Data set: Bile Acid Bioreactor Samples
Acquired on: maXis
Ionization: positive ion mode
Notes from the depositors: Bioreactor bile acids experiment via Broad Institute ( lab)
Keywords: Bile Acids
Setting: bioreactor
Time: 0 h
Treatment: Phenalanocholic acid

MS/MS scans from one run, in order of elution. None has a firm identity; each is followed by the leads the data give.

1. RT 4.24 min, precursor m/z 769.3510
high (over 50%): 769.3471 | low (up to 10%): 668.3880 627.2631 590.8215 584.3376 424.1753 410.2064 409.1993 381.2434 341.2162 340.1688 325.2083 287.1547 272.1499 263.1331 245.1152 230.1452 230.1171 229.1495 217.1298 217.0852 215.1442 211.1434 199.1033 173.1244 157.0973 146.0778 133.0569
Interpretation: Likely formula C39H50N6O9 ([M+Na]+, ion C39H50N6NaO9+). Class: Polypeptides. Another ion of the same compound would help confirm this.
Fragment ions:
  215.1442 C15H19O+
  229.1495 C9H22N2NaO3+
  230.1452 C8H21N3NaO3+
  769.3471 C39H50N6NaO9+ precursor

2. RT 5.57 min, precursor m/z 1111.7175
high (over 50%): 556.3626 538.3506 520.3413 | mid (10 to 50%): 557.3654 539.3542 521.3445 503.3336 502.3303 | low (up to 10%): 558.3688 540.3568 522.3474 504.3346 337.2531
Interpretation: The ion is C66H99N2O12+. Much of the strong signal is not assigned to this ion.

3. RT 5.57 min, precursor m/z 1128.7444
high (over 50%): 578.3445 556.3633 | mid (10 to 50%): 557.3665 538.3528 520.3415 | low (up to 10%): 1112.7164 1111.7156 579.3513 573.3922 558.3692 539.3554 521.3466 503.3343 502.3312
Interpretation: Tentative composition C66H102N3O12+. Another ion of the same compound would help confirm this. Much of the strong signal is not assigned to this ion.

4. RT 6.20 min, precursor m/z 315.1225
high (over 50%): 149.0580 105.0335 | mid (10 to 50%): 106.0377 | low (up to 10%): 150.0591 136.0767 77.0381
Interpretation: [M+H]+ of C18H18O5, probably Diethylene glycol dibenzoate, O=C(OCCOCCOC(=O)c1ccccc1)c1ccccc1.
Fragment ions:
  77.0381 C6H5+ phenyl
  105.0335 C7H5O+ benzoyl
  149.0580 C9H9O2+ (piece *CCOC(=O)c1ccccc1)
Ranked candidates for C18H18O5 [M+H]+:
  Diethylene glycol dibenzoate, O=C(OCCOCCOC(=O)c1ccccc1)c1ccccc1, p=0.81
  something else, p=0.19

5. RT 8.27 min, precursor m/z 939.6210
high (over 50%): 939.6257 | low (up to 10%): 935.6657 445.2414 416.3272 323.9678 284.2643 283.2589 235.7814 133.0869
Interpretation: Tentative composition C50H93NaO12P+. Another ion of the same compound would help confirm this.

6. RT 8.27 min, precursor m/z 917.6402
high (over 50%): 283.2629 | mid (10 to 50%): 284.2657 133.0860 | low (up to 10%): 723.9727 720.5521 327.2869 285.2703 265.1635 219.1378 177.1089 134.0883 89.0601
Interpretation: Tentative composition C50H94O12P+. Another ion of the same compound would help confirm this.
Fragment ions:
  265.1635 C12H25O6+
  283.2629 C18H35O2+

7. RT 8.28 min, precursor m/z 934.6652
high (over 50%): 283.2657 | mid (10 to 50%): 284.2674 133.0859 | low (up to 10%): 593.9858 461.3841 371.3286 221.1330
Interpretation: Likely CCCCCCCCCCCCCCCC(=O)OCCOCCOCCOCCOCCOCCOCCOCCOCCOCCOCCOCCOCCOCCOCCO or a close isomer (C46H92O17, [M+NH4]+).
Fragment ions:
  133.0859 C6H13O3+
  283.2657 C18H35O2+
  371.3286 C26H43O+
Ranked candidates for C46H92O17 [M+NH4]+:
  CCCCCCCCCCCCCCCC(=O)OCCOCCOCCOCCOCCOCCOCCOCCOCCOCCOCCOCCOCCOCCOCCO, p=0.72
  something else, p=0.28

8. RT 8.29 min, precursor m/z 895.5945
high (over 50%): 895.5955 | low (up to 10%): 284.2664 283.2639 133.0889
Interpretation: Tentative composition C44H88NaO16+. A better scan would help confirm this.
